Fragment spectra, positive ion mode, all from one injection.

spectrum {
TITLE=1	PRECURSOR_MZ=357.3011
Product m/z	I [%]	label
55.0600	4
57.0716	4
67.0545	6	C5H7+
69.0714	6
79.0547	5	C6H7+
81.0699	12	C6H9+
83.0873	4
91.0550	4	C7H7+
97.1007	7	C7H13+
107.0862	4	C8H11+
121.0997	17
135.1157	21
149.1316	11	C11H17+
151.1467	8
163.1487	7	C12H19+
165.1628	5	C12H21+
177.1612	7
227.1995	7	C14H27O2+
247.2401	34
256.9632	14
256.9707	7
265.2521	85	C18H33O+ (C3H8O3 lost)
283.2608	19
339.2697	4
339.2912	63	C21H39O3+ (H2O lost)
340.2907	5
341.0960	12
357.3011	100	precursor
}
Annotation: Ion C21H41O4+, likely [M+H]+ of C21H40O4; structure open. Likely class: Glycerolipids. This scan alone may not settle the call. Confidence 0.92. Observed at 177 s.

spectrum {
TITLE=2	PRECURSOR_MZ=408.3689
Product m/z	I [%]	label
89.0604	15
133.0863	18
151.0973	4	C6H15O4+
177.1126	5
195.1234	100	C8H19O5+
391.3437	54	C22H47O5+ (NH3 lost)
408.3705	23	precursor
}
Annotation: [M+NH4]+ of C22H46O5; a weak lead is 2-[2-[2-(2-tetradecoxyethoxy)ethoxy]ethoxy]ethanol, CCCCCCCCCCCCCCOCCOCCOCCOCCO or something close to it. Likely class: Organooxygen compounds. Confidence 0.51. Observed at 160 s.
Possible structures for C22H46O5 [M+NH4]+ (probability): 2-[2-[2-(2-tetradecoxyethoxy)ethoxy]ethoxy]ethanol, CCCCCCCCCCCCCCOCCOCCOCCOCCO, p=51% | other, p=49%

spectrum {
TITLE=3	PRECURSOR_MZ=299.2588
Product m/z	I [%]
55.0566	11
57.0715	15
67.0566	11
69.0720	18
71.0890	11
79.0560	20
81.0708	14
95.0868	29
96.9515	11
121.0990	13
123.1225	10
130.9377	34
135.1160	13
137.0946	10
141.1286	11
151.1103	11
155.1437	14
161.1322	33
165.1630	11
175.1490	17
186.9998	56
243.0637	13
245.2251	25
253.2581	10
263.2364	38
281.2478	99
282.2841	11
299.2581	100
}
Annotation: Ion C18H35O3+, likely [M+H]+ of C18H34O3; structure open. Observed at 175 s.

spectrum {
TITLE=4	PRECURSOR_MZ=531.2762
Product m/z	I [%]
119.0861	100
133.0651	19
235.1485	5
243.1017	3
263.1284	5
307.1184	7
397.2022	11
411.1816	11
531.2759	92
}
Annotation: Fragments with one fitting formula: 119.0861 C9H11+. Formula candidates: C33H39O6+ 0.21. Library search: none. Observed at 168 s.

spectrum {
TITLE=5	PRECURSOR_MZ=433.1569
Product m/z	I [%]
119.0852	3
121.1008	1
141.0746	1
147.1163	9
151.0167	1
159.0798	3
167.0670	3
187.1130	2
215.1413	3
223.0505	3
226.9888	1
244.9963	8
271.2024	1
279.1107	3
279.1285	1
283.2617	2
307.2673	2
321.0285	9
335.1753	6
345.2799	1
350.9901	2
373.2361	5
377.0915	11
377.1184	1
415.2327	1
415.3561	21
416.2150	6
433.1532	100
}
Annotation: Precursor loses C4H8 to 377.0915. Fragments with one fitting formula: 121.1008 C9H13+, 119.0852 C9H11+. No formula scored well. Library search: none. Observed at 181 s.

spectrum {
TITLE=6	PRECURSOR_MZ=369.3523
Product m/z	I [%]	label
67.0543	1	C5H7+
81.0709	3	C6H9+
93.0709	2	C7H9+
95.0858	2	C7H11+
97.1035	1
105.0714	1
105.0854	2
109.1001	4	C8H13+
123.1164	2	C9H15+
133.0999	3
135.1165	3	C10H15+
145.1001	2
147.1169	7	C11H15+
149.1323	2	C11H17+
161.1305	10
175.1452	3
189.1617	2
201.1644	2	C15H21+
215.1785	3	C16H23+
233.2238	5
243.2120	4	C18H27+
257.2254	3	C19H29+
259.2395	1
273.2704	3
287.2719	4	C21H35+ (C6H10 lost)
327.2971	1
337.2722	2
369.3520	100	precursor
}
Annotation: Ion formula C27H45+; adduct and structure open. Likely class: Steroids and steroid derivatives. Confidence 0.97. Observed at 177 s.
Possible structures for C27H46O [M+H-H2O]+ (probability): Cholesterol, CC(C)CCCC(C)C1CCC2C3CC=C4CC(O)CCC4(C)C3CCC12C, p=27% | CC(C)CCCC(C)C1CCC2C3CC(O)C45CC4CCC5(C)C3CCC12C, p=6% | CC(C)CCCC(C)C1CCC2C3CC(O)C4=CCCCC4(C)C3CCC12C, p=5% | other, p=62%

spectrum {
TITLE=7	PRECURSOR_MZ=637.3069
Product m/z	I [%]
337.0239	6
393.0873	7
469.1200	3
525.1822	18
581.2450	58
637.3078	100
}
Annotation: Precursor loses C4H8 to 581.2450. Formula candidates: C27H50NaO15+ 0.34; C29H49O15+ 0.33. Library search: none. Observed at 174 s.

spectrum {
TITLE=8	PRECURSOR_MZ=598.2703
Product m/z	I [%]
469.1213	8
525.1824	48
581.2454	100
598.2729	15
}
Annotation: Formula candidates: C38H36N3O4+ 0.13. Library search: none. Observed at 162 s.

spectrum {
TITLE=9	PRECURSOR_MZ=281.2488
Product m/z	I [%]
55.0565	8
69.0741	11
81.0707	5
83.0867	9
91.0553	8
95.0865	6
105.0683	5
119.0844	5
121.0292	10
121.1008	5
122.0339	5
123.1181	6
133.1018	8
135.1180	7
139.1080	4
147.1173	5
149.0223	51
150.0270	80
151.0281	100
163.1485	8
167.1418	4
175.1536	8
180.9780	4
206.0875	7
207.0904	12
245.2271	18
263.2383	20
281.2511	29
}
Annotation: Ion formula C18H33O2+; adduct and structure open. This ion alone may not settle the call. Some main peaks are unassigned, so the spectrum may be mixed. Observed at 175 s.

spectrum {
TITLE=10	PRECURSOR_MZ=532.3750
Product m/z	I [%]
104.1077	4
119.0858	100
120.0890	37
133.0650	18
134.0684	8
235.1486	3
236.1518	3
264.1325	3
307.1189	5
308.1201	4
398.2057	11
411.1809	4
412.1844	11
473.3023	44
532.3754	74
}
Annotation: Precursor loses C3H9N to 473.3023. Fragments with one fitting formula: 119.0858 C9H11+. No formula scored well. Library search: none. Observed at 176 s.

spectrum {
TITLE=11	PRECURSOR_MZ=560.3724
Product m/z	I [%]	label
104.1074	6	C5H14NO+
146.9835	2	C4H4O4P+
355.3215	3	C22H43O3+
457.2752	2
501.2955	38	C24H47NaO7P+ (C3H9N lost)
525.3452	1
542.4630	2
542.4827	2
560.3696	100	precursor
}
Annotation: Ion C27H56NNaO7P+, likely [M+Na]+ of C27H56NO7P; structure open. Likely class: Glycerophospholipids. Confidence 0.94. Observed at 179 s.

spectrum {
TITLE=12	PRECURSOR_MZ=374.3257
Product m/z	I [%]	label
67.0557	4
69.0710	5	C5H9+
81.0698	8	C6H9+
83.0857	6	C6H11+
93.0709	4	C7H9+
95.0888	5
107.0848	6	C8H11+
109.0999	6
121.1002	9	C9H13+
123.1178	3
135.1162	18	C10H15+
149.1337	7	C11H17+
153.1285	3
163.1523	7
181.1574	4
209.1852	5
247.2412	41	C18H31+
265.2523	69	C18H33O+
283.2635	16	C18H35O2+ (C3H9NO2 lost)
326.3424	7
339.2908	91	C21H39O3+ (H2O + NH3 lost)
357.2669	5
357.2997	100	C21H41O4+ (NH3 lost)
374.3302	16	precursor
}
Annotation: Likely the lipid MG 18:1 (C21H40O4, [M+NH4]+). Confidence 0.90. Observed at 178 s.

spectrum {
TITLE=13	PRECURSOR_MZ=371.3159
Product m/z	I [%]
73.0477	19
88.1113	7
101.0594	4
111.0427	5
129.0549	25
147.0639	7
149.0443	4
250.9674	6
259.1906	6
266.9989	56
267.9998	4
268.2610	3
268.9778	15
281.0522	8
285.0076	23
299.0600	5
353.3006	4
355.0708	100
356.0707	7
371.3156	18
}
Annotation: Ion formula C22H43O4+; adduct and structure open. This scan alone may not settle the call. Some main peaks are unassigned, so the spectrum may be mixed. Observed at 181 s.

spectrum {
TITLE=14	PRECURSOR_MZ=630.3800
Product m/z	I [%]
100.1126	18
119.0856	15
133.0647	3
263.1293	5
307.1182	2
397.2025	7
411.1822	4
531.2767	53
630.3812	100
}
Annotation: Fragments with one fitting formula: 119.0856 C9H11+, 100.1126 C6H14N+. Formula candidates: C32H57NO9P+ 0.16; C39H52NO6+ 0.11. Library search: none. Observed at 172 s.

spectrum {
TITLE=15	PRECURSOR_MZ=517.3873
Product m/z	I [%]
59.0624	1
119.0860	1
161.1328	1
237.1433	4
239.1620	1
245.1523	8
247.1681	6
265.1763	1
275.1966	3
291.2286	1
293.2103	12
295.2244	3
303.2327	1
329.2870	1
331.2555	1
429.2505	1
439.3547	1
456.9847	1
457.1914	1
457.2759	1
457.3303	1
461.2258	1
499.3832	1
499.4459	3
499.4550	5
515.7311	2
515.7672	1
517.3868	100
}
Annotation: Fragments with one fitting formula: 161.1328 C12H17+, 119.0860 C9H11+. No formula scored well. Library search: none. Observed at 167 s.

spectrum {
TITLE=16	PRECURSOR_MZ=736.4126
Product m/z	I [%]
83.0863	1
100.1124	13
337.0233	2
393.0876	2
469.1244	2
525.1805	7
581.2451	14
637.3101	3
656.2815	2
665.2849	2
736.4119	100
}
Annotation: Fragments with one fitting formula: 100.1124 C6H14N+, 83.0863 C6H11+. No formula scored well. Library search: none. Observed at 161 s.

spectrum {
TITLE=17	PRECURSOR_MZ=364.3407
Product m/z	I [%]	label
89.0605	19
133.0862	8
151.0966	100	C6H15O4+
347.3168	27	C20H43O4+ (NH3 lost)
364.3430	17	precursor
}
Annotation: [M+NH4]+ of C20H42O4; probably 2-[2-(2-tetradecoxyethoxy)ethoxy]ethanol, CCCCCCCCCCCCCCOCCOCCOCCO or a near isomer. Likely class: Organooxygen compounds. Confidence 0.72. Observed at 166 s.
Possible structures for C20H42O4 [M+NH4]+ (probability): 2-[2-(2-tetradecoxyethoxy)ethoxy]ethanol, CCCCCCCCCCCCCCOCCOCCOCCO, p=72% | other, p=28%

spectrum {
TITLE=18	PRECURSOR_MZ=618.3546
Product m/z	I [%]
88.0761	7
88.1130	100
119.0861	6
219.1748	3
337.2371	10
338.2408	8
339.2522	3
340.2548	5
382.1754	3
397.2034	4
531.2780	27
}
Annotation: Fragments with one fitting formula: 119.0861 C9H11+, 88.1130 C5H14N+, 88.0761 C4H10NO+. No formula scored well. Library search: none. Observed at 171 s.

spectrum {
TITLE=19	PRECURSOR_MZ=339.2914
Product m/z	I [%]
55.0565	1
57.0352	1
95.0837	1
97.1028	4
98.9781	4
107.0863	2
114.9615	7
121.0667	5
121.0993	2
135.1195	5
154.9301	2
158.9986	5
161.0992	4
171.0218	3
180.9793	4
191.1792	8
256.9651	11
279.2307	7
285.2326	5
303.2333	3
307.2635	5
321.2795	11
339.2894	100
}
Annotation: Tentative composition C21H39O3+. Possibly formed in the source. Observed at 180 s.

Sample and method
Study design: Pregnant sheep were exposed to three doses of bisphenol A (BPA) during gestation, and plasma lipid profiles were compared with untreated controls. The aim is to test whether gestational BPA exposure alters circulating free fatty acids and causes dyslipidemia.
Run type: pooled QC
Project: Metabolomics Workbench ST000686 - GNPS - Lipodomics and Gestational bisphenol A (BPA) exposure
